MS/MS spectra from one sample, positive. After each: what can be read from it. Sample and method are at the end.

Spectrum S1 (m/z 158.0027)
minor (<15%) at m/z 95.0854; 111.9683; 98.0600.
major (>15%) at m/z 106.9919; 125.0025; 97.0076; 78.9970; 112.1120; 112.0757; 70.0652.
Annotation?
No confident match or formula. Elutes at 1.0 min.

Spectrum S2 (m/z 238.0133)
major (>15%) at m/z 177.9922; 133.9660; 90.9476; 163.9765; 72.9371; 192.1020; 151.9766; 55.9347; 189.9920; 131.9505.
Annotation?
Reads as inorganic or metal-containing ion. Elutes at 1.0 min.

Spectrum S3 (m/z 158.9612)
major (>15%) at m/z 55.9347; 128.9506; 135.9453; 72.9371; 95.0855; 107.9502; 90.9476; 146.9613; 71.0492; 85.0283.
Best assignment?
Reads as inorganic or metal-containing ion. Elutes at 1.2 min.

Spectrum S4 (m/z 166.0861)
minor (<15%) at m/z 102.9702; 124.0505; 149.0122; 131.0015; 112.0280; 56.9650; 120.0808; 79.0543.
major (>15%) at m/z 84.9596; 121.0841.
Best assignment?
Best ion formula, uncertain: C9H12NO2+. Some main peaks are unassigned, so the spectrum may be mixed. Elutes at 1.2 min.

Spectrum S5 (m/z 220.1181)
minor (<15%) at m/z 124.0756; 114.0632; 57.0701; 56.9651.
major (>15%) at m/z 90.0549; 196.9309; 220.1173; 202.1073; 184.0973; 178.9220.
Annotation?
[M+H]+ of C9H17NO5; best candidate, uncertain: pantothenic acid, CC(C)(CO)C(O)C(=O)NCCC(=O)O. Likely class: Organooxygen compounds. Elutes at 1.2 min.
Peaks:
  57.0701 C4H9+
  90.0549 C3H8NO2+
  124.0756 C7H10NO+
  184.0973 C9H14NO3+
  202.1073 C9H16NO4+
  220.1173 C9H18NO5+ (precursor)
Structure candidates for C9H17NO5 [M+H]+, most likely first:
  0.64 pantothenic acid, CC(C)(CO)C(O)C(=O)NCCC(=O)O
  0.07 CC(C)(CO)C(O)C(=O)OCCC(N)=O
  0.04 3-[(3,5-dihydroxy-3-methylpentanoyl)amino]propanoic acid, CC(O)(CCO)CC(=O)NCCC(=O)O
  0.25 none of these

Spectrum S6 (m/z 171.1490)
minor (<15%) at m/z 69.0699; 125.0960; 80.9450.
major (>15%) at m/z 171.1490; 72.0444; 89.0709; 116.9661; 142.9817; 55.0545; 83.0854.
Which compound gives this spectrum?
[M+H]+ of C9H18N2O; best candidate, uncertain: 3-Cyclohexyl-1,1-dimethylurea, CN(C)C(=O)NC1CCCCC1. Elutes at 1.2 min.
Peaks:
  55.0545 C4H7+
  69.0699 C5H9+
  72.0444 C3H6NO+
  83.0854 C6H11+
  89.0709 C3H9N2O+
  125.0960 C8H13O+
  171.1490 C9H19N2O+ (precursor)
Structure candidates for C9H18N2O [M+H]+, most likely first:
  0.55 3-Cyclohexyl-1,1-dimethylurea, CN(C)C(=O)NC1CCCCC1
  0.04 N,N,4,4,6-pentamethyl-5,6-dihydro-1,3-oxazin-2-amine, CC1CC(C)(C)N=C(N(C)C)O1
  0.41 none of these

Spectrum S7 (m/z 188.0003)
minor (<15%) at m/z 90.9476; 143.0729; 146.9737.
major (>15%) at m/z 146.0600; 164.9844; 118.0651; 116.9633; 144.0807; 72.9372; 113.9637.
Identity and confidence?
Likely iron adduct ion: FeC5H10NO3+. Elutes at 1.3 min.

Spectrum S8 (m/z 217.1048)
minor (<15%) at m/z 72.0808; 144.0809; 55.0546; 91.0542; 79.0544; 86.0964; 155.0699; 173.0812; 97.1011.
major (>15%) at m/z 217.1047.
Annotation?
Small ions: 155.0699 C8H11O3+, 91.0542 C7H7+, 86.0964 C5H12N+, 79.0544 C6H7+, 72.0808 C4H10N+, 55.0546 C4H7+. Possible markers: 91.0542 (benzyl or tropylium), 86.0964 (leucine or isoleucine immonium). Elutes at 1.0 min.

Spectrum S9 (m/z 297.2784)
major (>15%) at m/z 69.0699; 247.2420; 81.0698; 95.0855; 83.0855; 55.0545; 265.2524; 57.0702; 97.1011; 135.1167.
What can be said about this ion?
Tentatively the lipid FA 18:1 methyl ester (C19H36O2, [M+H]+). Elutes at 1.2 min.
Peaks:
  55.0545 C4H7+
  57.0702 C4H9+
  69.0699 C5H9+
  81.0698 C6H9+
  83.0855 C6H11+
  95.0855 C7H11+
  97.1011 C7H13+
  135.1167 C10H15+
  247.2420 C18H31+
  265.2524 C18H33O+

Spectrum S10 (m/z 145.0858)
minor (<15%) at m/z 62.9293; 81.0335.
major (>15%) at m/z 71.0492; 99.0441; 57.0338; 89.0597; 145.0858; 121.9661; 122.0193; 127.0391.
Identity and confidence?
Ion formula C7H13O3+; adduct and structure open. Elutes at 1.0 min.
Peaks:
  57.0338 C3H5O+
  71.0492 C4H7O+
  81.0335 C5H5O+
  89.0597 C4H9O2+
  99.0441 C5H7O2+
  145.0858 C7H13O3+ (precursor)
Structure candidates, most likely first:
  0.21 1-butyrylglycerol, CCCC(=O)OCC(O)CO as [M+H-H2O]+
  0.03 3-oxopropyl butanoate, CCCC(=O)OCCC=O as [M+H]+
  0.76 none of these

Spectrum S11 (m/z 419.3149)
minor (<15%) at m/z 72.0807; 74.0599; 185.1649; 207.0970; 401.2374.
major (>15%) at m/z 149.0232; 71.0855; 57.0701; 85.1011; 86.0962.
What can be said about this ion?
Small ions: 86.0962 C5H12N+, 85.1011 C6H13+, 74.0599 C3H8NO+, 72.0807 C4H10N+, 71.0855 C5H11+, 57.0701 C4H9+. Possible markers: 86.0962 (leucine or isoleucine immonium). Elutes at 1.1 min.

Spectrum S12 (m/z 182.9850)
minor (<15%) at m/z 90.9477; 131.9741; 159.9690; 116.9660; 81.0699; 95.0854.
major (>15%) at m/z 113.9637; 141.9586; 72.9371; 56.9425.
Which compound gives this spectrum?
Reads as inorganic or metal-containing ion. Elutes at 1.0 min.

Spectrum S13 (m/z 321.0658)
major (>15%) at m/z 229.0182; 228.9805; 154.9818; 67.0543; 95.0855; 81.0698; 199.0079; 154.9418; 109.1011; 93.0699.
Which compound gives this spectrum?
Small ions: 109.1011 C8H13+, 95.0855 C7H11+, 93.0699 C7H9+, 81.0698 C6H9+, 67.0543 C5H7+. Elutes at 1.0 min.

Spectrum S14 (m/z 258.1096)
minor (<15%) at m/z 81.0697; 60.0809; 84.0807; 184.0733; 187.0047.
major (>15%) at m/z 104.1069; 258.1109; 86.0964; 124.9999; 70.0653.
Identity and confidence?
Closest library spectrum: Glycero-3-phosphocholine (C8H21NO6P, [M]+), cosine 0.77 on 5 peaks; too weak to name it. Candidate ion formulas, none certain: C8H21NO6P+, score 0.44. Small ions: 104.1069 C5H14NO+, 86.0964 C5H12N+, 84.0807 C5H10N+, 81.0697 C6H9+, 70.0653 C4H8N+, 60.0809 C3H10N+. Possible markers: 104.1069 (choline), 70.0653 (proline immonium). Elutes at 1.1 min.

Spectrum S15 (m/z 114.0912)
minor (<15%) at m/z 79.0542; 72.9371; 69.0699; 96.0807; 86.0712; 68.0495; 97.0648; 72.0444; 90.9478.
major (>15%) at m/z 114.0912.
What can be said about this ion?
C6H12NO+; most likely C6H11NO as [M+H]+. No structure assigned. Elutes at 1.2 min.
Peaks:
  68.0495 C4H6N+
  69.0699 C5H9+
  72.0444 C3H6NO+
  79.0542 C6H7+
  96.0807 C6H10N+
  97.0648 C6H9O+
  114.0912 C6H12NO+ (precursor)
Structure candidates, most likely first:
  0.36 Caprolactam, OC1=NCCCCC1 as [M+H]+
  0.04 Aminocaproic acid, NCCCCCC(=O)O as [M+H-H2O]+
  0.60 none of these

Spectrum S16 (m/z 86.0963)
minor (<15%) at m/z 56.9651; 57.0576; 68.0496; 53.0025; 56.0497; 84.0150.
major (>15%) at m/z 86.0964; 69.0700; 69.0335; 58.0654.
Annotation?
C5H12N+; most likely C5H11N as [M+H]+. No structure assigned. Elutes at 1.1 min.
Peaks:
  56.0497 C3H6N+
  58.0654 C3H8N+
  69.0700 C5H9+
  86.0964 C5H12N+ (precursor)
Structure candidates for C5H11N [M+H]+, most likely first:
  0.09 pentan-2-imine, CCCC(C)=N
  0.06 Piperidine, C1CCNCC1
  0.03 2-methylbutan-1-imine, CCC(C)C=N
  0.82 none of these

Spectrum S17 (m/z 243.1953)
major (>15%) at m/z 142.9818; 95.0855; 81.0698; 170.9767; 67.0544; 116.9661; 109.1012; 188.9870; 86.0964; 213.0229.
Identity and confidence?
Small ions: 109.1012 C8H13+, 95.0855 C7H11+, 81.0698 C6H9+, 67.0544 C5H7+. Elutes at 1.3 min.

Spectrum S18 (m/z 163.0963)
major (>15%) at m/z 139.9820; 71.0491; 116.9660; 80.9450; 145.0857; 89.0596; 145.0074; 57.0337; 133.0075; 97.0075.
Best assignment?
Ion formula C7H15O4+; adduct and structure open. Some main peaks are unassigned, so the spectrum may be mixed. Elutes at 1.3 min.

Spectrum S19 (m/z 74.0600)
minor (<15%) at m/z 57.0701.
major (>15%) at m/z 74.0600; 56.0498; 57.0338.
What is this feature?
C3H8NO+; most likely C3H7NO as [M+H]+. No structure assigned. Elutes at 1.0 min.
Peaks:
  56.0498 C3H6N+
  57.0338 C3H5O+
  74.0600 C3H8NO+ (precursor)
Structure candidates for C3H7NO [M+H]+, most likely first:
  0.32 Aminoacetone, CC(=O)CN
  0.68 none of these

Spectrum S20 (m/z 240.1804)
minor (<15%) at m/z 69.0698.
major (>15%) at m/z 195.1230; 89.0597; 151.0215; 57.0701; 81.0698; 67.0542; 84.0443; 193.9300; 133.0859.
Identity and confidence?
Best ion formula, uncertain: C10H26NO5+. This spectrum alone may not be enough to confirm it. Elutes at 1.2 min.
Peaks:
  57.0701 C4H9+
  67.0542 C5H7+
  69.0698 C5H9+
  81.0698 C6H9+
  89.0597 C4H9O2+
  195.1230 C8H19O5+

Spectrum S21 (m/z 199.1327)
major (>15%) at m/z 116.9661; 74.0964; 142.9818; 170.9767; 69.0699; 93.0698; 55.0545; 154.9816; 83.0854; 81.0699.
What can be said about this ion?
Best ion formula, uncertain: C11H19O3+. Elutes at 1.3 min.
Peaks:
  55.0545 C4H7+
  69.0699 C5H9+
  81.0699 C6H9+
  83.0854 C6H11+
  93.0698 C7H9+

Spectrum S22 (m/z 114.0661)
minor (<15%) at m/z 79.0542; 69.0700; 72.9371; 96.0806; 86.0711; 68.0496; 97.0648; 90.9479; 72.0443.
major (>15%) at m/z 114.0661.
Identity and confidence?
Ion formula C4H8N3O+; adduct and structure open. Elutes at 1.1 min.

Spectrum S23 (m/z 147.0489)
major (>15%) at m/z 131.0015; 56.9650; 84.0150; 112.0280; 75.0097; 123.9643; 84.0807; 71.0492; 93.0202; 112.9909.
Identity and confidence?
Small ions: 71.0492 C4H7O+. Elutes at 1.3 min.

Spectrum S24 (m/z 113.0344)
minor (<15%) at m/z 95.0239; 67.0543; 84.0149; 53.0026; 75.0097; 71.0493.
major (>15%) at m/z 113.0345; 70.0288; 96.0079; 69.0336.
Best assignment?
[M+H]+ of C4H4N2O2; best candidate, uncertain: Uracil, O=c1cc[nH]c(=O)[nH]1. Likely class: Diazines. Elutes at 1.2 min.
Peaks:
  70.0288 C3H4NO+
  95.0239 C4H3N2O+
  96.0079 C4H2NO2+
  113.0345 C4H5N2O2+ (precursor)
Structure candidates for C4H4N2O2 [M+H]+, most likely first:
  0.58 Uracil, O=c1cc[nH]c(=O)[nH]1
  0.42 none of these

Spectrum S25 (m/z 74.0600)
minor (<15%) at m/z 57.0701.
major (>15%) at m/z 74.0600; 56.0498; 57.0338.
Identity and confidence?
C3H8NO+; most likely C3H7NO as [M+H]+. No structure assigned. Elutes at 1.3 min.
Peaks:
  56.0498 C3H6N+
  57.0338 C3H5O+
  74.0600 C3H8NO+ (precursor)
Structure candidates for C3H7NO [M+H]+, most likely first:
  0.32 Aminoacetone, CC(=O)CN
  0.68 none of these

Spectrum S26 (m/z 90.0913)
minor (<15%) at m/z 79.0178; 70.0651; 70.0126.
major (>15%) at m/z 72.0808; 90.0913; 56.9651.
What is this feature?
[M+H]+ of C4H11NO; a weak lead is Dimethylethanolamine, CN(C)CCO or something close to it. Likely class: Organonitrogen compounds. Elutes at 1.0 min.
Peaks:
  72.0808 C4H10N+
  90.0913 C4H12NO+ (precursor)
Structure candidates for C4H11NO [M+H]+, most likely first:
  0.49 Dimethylethanolamine, CN(C)CCO
  0.51 none of these

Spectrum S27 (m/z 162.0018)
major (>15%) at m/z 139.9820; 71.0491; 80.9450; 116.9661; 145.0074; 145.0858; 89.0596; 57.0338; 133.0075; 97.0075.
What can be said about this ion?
No confident match or formula. Elutes at 1.1 min.

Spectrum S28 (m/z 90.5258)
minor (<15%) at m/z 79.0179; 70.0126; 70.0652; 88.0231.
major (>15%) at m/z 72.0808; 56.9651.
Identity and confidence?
No confident match or formula. Elutes at 1.1 min.

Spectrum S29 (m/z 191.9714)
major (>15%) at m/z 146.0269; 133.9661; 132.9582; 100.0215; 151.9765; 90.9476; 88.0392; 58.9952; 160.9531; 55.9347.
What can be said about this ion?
Reads as inorganic or metal-containing ion. Elutes at 1.1 min.

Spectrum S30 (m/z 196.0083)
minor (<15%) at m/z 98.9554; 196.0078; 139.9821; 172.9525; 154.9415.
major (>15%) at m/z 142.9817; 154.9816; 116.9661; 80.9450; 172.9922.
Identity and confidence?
Reads as inorganic or metal-containing ion. Elutes at 1.1 min.

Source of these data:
Species: Mus musculus
Acquired on: Q Exactive
Preparation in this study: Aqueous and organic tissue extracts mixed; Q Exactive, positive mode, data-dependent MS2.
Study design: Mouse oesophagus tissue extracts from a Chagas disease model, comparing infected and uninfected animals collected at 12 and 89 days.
Material: oesophagus tissue
Extract: aqueous and organic extracts mixed
Method: Q Exactive, positive mode, ddMS2
Project: Mice GIMap Oesophagus Positive
